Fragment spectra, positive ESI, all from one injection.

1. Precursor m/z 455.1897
89.0597 : 24 <C4H9O2+>
93.0698 : 9 <C7H9+>
95.0855 : 10 <C7H11+>
131.0857 : 10 <C10H11+>
133.0859 : 12
133.1012 : 29
134.0831 : 19
175.1119 : 15 <C12H15O+>
193.1226 : 14 <C12H17O2+>
215.1045 : 17 <C12H16NaO2+>
275.1248 : 23 <C14H20NaO4+>
335.1463 : 34 <C16H24NaO6+>
395.1674 : 41 <C18H28NaO8+ (loss of C2H4O2)>
455.1878 : 100 <precursor>
Annotation: C20H32NaO10+; most likely C20H32O10 as [M+Na]+. No structure assigned. Elutes at 4.5 min.
Candidates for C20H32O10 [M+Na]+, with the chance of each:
- 20% 5,6,7,8-tetraacetyloxydodecanoic acid, CCCCC(OC(C)=O)C(OC(C)=O)C(OC(C)=O)C(CCCC(=O)O)OC(C)=O
- 80% none of these

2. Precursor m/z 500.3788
57.0339 : 8 <C3H5O+>
59.0495 : 100 <C3H7O+>
115.0753 : 5 <C6H11O2+>
117.0909 : 42 <C6H13O2+>
175.1328 : 17 <C9H19O3+>
233.1745 : 6 <C12H25O4+>
Annotation: [M+NH4]+ of C24H50O9, probably PPG (8), CC(O)COC(C)COC(C)COC(C)COC(C)COC(C)COC(C)COC(C)CO. Class: Organooxygen compounds. Elutes at 4.6 min.
Candidates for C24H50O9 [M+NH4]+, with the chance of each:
- 72% PPG (8), CC(O)COC(C)COC(C)COC(C)COC(C)COC(C)COC(C)COC(C)CO
- 6% CC(O)COC(C)COC(C)COC(C)COCC(C)OCC(C)OCC(C)OCC(C)O
- 22% none of these

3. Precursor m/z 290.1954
67.0545 : 4
71.0494 : 64 <C4H7O+>
81.0699 : 6 <C6H9+>
83.0856 : 9 <C6H11+>
93.0698 : 12 <C7H9+>
95.0854 : 59 <C7H11+>
97.0647 : 4 <C6H9O+>
107.0855 : 17 <C8H11+>
109.1011 : 9 <C8H13+>
135.1167 : 55 <C10H15+>
153.1273 : 100 <C10H17O+>
154.1307 : 5
213.1484 : 25 <C12H21O3+ (loss of C2H7NO2)>
228.2320 : 6
Annotation: C14H28NO5+; most likely C14H24O5 as [M+NH4]+. No structure assigned. Elutes at 4.6 min.

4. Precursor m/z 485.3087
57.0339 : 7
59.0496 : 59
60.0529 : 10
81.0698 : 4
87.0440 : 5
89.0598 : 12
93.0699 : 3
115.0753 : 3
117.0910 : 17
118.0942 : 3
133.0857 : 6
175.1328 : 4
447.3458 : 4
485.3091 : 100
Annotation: Low-mass fragments fit 117.0910 C6H13O2+, 93.0699 C7H9+, 89.0598 C4H9O2+, 87.0440 C4H7O2+, 81.0698 C6H9+, 59.0496 C3H7O+, 57.0339 C3H5O+. Often a marker: 89.0598 (polyethylene glycol unit); isomers are possible. Formula candidates: C26H45O8+ (79% of fragment height). Elutes at 4.6 min.

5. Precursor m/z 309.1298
79.0544 : 7 <C6H7+>
81.0700 : 1
107.0855 : 15 <C8H11+>
108.0887 : 1
123.1166 : 1
125.0961 : 1 <C8H13O+>
167.1065 : 1
249.1095 : 23 <C12H18NaO4+ (loss of C2H4O2)>
249.1452 : 1
250.1129 : 2
258.9373 : 1
268.9208 : 2
286.9320 : 7
309.1302 : 100 <precursor>
Annotation: Best ion formula, uncertain: C14H22NaO6+. Elutes at 4.6 min.

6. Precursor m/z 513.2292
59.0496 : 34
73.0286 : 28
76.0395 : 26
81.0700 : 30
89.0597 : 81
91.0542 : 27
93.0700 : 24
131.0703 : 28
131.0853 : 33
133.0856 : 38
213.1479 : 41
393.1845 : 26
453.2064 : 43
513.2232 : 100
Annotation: Low-mass fragments fit 131.0853 C10H11+, 131.0703 C6H11O3+, 93.0700 C7H9+, 91.0542 C7H7+, 89.0597 C4H9O2+, 81.0700 C6H9+, 76.0395 C2H6NO2+, 73.0286 C3H5O2+, 59.0496 C3H7O+. Often a marker: 91.0542 (benzyl or tropylium), 89.0597 (polyethylene glycol unit); isomers are possible. Elutes at 4.6 min.

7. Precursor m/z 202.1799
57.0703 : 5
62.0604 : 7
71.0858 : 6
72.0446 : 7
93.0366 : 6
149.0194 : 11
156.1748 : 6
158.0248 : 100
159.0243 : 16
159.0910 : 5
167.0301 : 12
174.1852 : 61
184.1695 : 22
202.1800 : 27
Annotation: C11H24NO2+; most likely C11H23NO2 as [M+H]+. No structure assigned. Some main peaks are unassigned, so the spectrum may be mixed. Elutes at 4.6 min.

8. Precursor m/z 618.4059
89.0597 : 19 <C4H9O2+ (piece *CCOCCO)>
133.0859 : 10
143.1067 : 100 <C8H15O2+ (piece *CCOC(=O)CCCCC)>
144.1100 : 4
Annotation: [M+NH4]+ of C28H56O13, probably CCCCCC(=O)OCCOCCOCCOCCOCCOCCOCCOCCOCCOCCOCCO. Elutes at 4.6 min.
Candidates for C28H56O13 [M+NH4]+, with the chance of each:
- 72% CCCCCC(=O)OCCOCCOCCOCCOCCOCCOCCOCCOCCOCCOCCO
- 3% CCC(C)(C)C(=O)OCCOCCOCCOCCOCCOCCOCCOCCOCCOCCOCCO
- 25% none of these

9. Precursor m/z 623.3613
73.0287 : 3 <C3H5O2+>
73.0650 : 2 <C4H9O+>
80.0544 : 1
81.0701 : 2 <C6H9+>
87.0441 : 7 <C4H7O2+>
89.0597 : 19 <C4H9O2+>
102.0676 : 1
105.0701 : 1 <C8H9+>
107.0853 : 1 <C8H11+>
119.0854 : 1 <C9H11+>
133.0859 : 9
177.1121 : 3 <C8H17O4+>
323.1663 : 1
623.3616 : 100 <precursor>
Annotation: [M+Na]+ of C28H56O13; best candidate, uncertain: CCCCCC(=O)OCCOCCOCCOCCOCCOCCOCCOCCOCCOCCOCCO. This ion alone may not settle the call. Elutes at 4.6 min.

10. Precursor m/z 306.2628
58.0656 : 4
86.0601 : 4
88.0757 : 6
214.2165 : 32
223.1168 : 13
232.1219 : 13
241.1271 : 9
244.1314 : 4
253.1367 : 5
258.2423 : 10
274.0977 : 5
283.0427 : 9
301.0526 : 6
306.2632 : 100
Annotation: Best ion formula, uncertain: C16H36NO4+. This scan alone may not settle the call. Elutes at 4.6 min.

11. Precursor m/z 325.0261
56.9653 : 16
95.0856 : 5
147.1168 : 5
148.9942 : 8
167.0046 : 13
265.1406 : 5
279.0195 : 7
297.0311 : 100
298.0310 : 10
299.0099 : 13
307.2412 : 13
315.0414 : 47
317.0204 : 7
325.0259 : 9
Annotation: Mass differences fit CO to 297.0311. Low-mass fragments fit 95.0856 C7H11+. Elutes at 4.6 min.

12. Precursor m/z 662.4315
89.0597 : 19 <C4H9O2+ (piece *CCOCCO)>
133.0859 : 11
143.1067 : 100 <C8H15O2+ (piece *CCOC(=O)CCCCC)>
144.1100 : 3
Annotation: [M+NH4]+ of C30H60O14, probably CCCCCC(=O)OCCOCCOCCOCCOCCOCCOCCOCCOCCOCCOCCOCCO. Class: Fatty Acyls. Elutes at 4.6 min.
Candidates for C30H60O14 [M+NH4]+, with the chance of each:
- 74% CCCCCC(=O)OCCOCCOCCOCCOCCOCCOCCOCCOCCOCCOCCOCCO
- 26% none of these

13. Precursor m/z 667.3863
67.0546 : 1 <C5H7+>
73.0288 : 5 <C3H5O2+>
73.0651 : 1 <C4H9O+>
79.0544 : 2 <C6H7+>
80.0546 : 2
81.0337 : 2 <C5H5O+>
87.0442 : 5 <C4H7O2+>
89.0597 : 21 <C4H9O2+>
93.0698 : 2 <C7H9+>
107.0850 : 1 <C8H11+>
133.0857 : 10
451.2393 : 1
551.3027 : 2 <C24H48NaO12+>
667.3875 : 100 <precursor>
Annotation: [M+Na]+ of C30H60O14; best candidate, uncertain: CCCCCC(=O)OCCOCCOCCOCCOCCOCCOCCOCCOCCOCCOCCOCCO. Class: Fatty Acyls. This ion alone may not settle the call. Elutes at 4.6 min.

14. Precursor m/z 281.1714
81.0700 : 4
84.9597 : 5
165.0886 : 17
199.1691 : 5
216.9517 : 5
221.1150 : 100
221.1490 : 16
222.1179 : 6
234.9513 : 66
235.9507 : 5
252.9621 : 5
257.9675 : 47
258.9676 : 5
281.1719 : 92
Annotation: C14H26NaO4+; most likely C14H26O4 as [M+Na]+. No structure assigned. Elutes at 4.6 min.

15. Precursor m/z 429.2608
81.0336 : 1
133.0647 : 17 <C9H9O+>
134.0678 : 1
429.2610 : 100 <precursor>
Annotation: Tentatively 3-alpha-7-beta-12-keto, CC(CCC(=O)O)C1CCC2C3C(O)CC4CC(O)CCC4(C)C3CC(=O)C12C or a related isomer (C24H38O5, [M+Na]+). This ion alone may not settle the call. Elutes at 4.6 min.

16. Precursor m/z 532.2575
73.0286 : 19 <C3H5O2+>
81.0700 : 8 <C6H9+>
87.0441 : 22 <C4H7O2+>
89.0597 : 61 <C4H9O2+>
91.0544 : 8 <C7H7+>
105.0702 : 8 <C8H9+>
133.0860 : 29
177.1124 : 14 <C8H17O4+>
225.0437 : 8 <C7H13O6S+>
445.2249 : 21 <C22H37O7S+ (loss of C3H5NO2)>
463.2366 : 100 <C22H39O8S+ (loss of C3H3NO)>
464.2395 : 11
481.2469 : 64
482.2505 : 8
Annotation: Best ion formula, uncertain: C25H42NO9S+. This scan alone may not settle the call. Elutes at 4.7 min.

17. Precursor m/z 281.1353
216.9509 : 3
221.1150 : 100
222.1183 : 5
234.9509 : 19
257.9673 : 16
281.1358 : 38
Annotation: Likely metal adduct ion. Elutes at 4.7 min.

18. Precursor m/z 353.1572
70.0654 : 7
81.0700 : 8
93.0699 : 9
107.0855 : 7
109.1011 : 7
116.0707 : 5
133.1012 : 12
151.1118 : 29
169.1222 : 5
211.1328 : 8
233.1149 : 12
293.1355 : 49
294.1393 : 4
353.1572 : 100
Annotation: Mass differences fit C2H4O2 to 293.1355. Low-mass fragments fit 169.1222 C10H17O2+, 151.1118 C10H15O+, 116.0707 C5H10NO2+, 109.1011 C8H13+, 107.0855 C8H11+, 93.0699 C7H9+, 81.0700 C6H9+, 70.0654 C4H8N+. Elutes at 4.7 min.

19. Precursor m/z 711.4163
73.0288 : 14 <C3H5O2+>
79.0544 : 42 <C6H7+>
81.0336 : 31 <C5H5O+>
81.0700 : 26 <C6H9+>
83.0491 : 36 <C5H7O+>
87.0440 : 37 <C4H7O2+>
89.0598 : 100 <C4H9O2+>
93.0699 : 25 <C7H9+>
95.0490 : 26 <C6H7O+>
105.0700 : 12 <C8H9+>
131.0854 : 14 <C10H11+>
133.0862 : 54
177.1122 : 14 <C8H17O4+>
711.4153 : 80 <precursor>
Annotation: C32H64NaO15+; most likely C32H64O15 as [M+Na]+. No structure assigned. This ion alone may not settle the call. Elutes at 4.7 min.

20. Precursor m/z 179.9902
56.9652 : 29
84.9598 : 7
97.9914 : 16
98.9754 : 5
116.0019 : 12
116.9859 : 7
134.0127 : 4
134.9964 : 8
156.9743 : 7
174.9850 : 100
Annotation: Likely inorganic or metal-containing ion. Elutes at 4.7 min.

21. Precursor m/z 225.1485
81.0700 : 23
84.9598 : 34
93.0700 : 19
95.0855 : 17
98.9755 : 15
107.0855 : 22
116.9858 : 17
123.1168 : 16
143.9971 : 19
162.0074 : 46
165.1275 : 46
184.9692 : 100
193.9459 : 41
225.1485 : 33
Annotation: Best ion formula, uncertain: C13H21O3+. Some main peaks are unassigned, so the spectrum may be mixed. Elutes at 4.7 min.

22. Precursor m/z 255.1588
57.0703 : 9 <C4H9+>
84.9597 : 6
109.1012 : 18 <C8H13+>
137.0960 : 7 <C9H13O+>
139.0753 : 13 <C8H11O2+>
149.1325 : 12 <C11H17+>
151.1481 : 11 <C11H19+>
167.1430 : 9 <C11H19O+ (loss of C3H4O3)>
195.1379 : 100 <C12H19O2+ (loss of C2H4O2)>
196.1412 : 6
204.9332 : 6
232.9280 : 13
250.9385 : 7
255.1588 : 9 <precursor>
Annotation: C14H23O4+; most likely C14H22O4 as [M+H]+. No structure assigned. Elutes at 4.7 min.

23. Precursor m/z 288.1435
67.0546 : 12 <C5H7+>
81.0700 : 14 <C6H9+>
82.0778 : 8
83.0492 : 43 <C5H7O+>
85.0648 : 6 <C5H9O+>
90.9766 : 39
93.0699 : 7 <C7H9+>
95.0854 : 9 <C7H11+>
107.0855 : 10 <C8H11+>
109.1012 : 10 <C8H13+>
123.1168 : 100 <C9H15+>
125.0965 : 6 <C8H13O+>
151.1116 : 9 <C10H15O+>
220.9347 : 13
Annotation: Best ion formula, uncertain: C13H22NO6+. Elutes at 4.7 min.

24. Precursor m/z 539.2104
73.0287 : 22 <C3H5O2+>
87.0440 : 19 <C4H7O2+>
89.0597 : 49 <C4H9O2+>
117.0699 : 15 <C9H9+>
133.0859 : 32
157.1013 : 44 <C12H13+>
171.1169 : 17 <C13H15+>
177.1118 : 13 <C8H17O4+>
199.1113 : 14 <C14H15O+>
217.1226 : 26 <C14H17O2+>
299.1241 : 10 <C16H20NaO4+>
419.1665 : 21 <C20H28NaO8+>
479.1888 : 32 <C22H32NaO10+ (loss of C2H4O2)>
539.2075 : 100 <precursor>
Annotation: Best ion formula, uncertain: C24H36NaO12+. Elutes at 4.7 min.

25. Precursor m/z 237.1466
55.9349 : 5
56.9652 : 6
95.0852 : 6 <C7H11+>
107.0856 : 7 <C8H11+>
119.0857 : 8 <C9H11+>
137.0959 : 10 <C9H13O+>
159.1168 : 6 <C12H15+ (loss of H7NaO3)>
169.9329 : 8
177.1276 : 10 <C12H17O+ (loss of H5NaO2)>
178.1220 : 6
179.1063 : 18
213.0790 : 7
213.9224 : 18
237.1462 : 100 <precursor>
Annotation: Best ion formula, uncertain: C12H22NaO3+. This spectrum alone may not be enough to confirm it. Elutes at 4.7 min.

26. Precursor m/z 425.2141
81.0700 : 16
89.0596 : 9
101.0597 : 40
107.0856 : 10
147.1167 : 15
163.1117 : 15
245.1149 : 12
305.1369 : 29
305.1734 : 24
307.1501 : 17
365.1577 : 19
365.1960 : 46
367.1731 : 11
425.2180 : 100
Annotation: Low-mass fragments fit 163.1117 C11H15O+, 147.1167 C11H15+, 107.0856 C8H11+, 101.0597 C5H9O2+, 89.0596 C4H9O2+, 81.0700 C6H9+. Often a marker: 89.0596 (polyethylene glycol unit); isomers are possible. Elutes at 4.7 min.

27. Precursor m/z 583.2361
89.0597 : 36 <C4H9O2+>
95.0491 : 48 <C6H7O+>
117.0699 : 28 <C9H9+>
131.0854 : 18 <C10H11+>
133.0859 : 21
143.0855 : 100 <C11H11+>
159.1168 : 22 <C12H15+>
183.1167 : 17 <C14H15+>
201.1273 : 47 <C14H17O+>
343.1517 : 22 <C18H24NaO5+>
403.1727 : 30 <C20H28NaO7+>
463.1937 : 46 <C22H32NaO9+>
523.2140 : 53 <C24H36NaO11+ (loss of C2H4O2)>
583.2353 : 84 <precursor>
Annotation: Best ion formula, uncertain: C26H40NaO13+. Elutes at 4.7 min.

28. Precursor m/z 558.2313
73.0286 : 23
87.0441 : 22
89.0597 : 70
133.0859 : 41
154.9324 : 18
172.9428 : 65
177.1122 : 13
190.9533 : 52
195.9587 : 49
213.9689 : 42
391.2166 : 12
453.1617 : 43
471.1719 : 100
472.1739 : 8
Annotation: Low-mass fragments fit 89.0597 C4H9O2+, 87.0441 C4H7O2+, 73.0286 C3H5O2+. Often a marker: 89.0597 (polyethylene glycol unit); isomers are possible. Elutes at 4.8 min.

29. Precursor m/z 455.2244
67.0545 : 11 <C5H7+>
71.0494 : 17 <C4H7O+>
85.0649 : 71 <C5H9O+>
91.0542 : 13 <C7H7+>
93.0699 : 13 <C7H9+>
95.0855 : 21 <C7H11+>
105.0698 : 11 <C8H9+>
119.0855 : 19 <C9H11+>
133.1011 : 23
175.1481 : 16 <C13H19+>
275.1615 : 13 <C15H24NaO3+>
335.1821 : 24 <C17H28NaO5+>
395.2045 : 61 <C19H32NaO7+ (loss of C2H4O2)>
455.2232 : 100 <precursor>
Annotation: C21H36NaO9+; most likely C21H36O9 as [M+Na]+. No structure assigned. Elutes at 4.8 min.

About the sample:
Organism or sample type: Homo sapiens
MS platform: Q Exactive
Study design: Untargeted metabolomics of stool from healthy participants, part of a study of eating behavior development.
Extract: ethanol-water (9:1)
Clinical group: healthy
Method: C18 RP-UHPLC, Q Exactive, positive mode
Material: stool
Data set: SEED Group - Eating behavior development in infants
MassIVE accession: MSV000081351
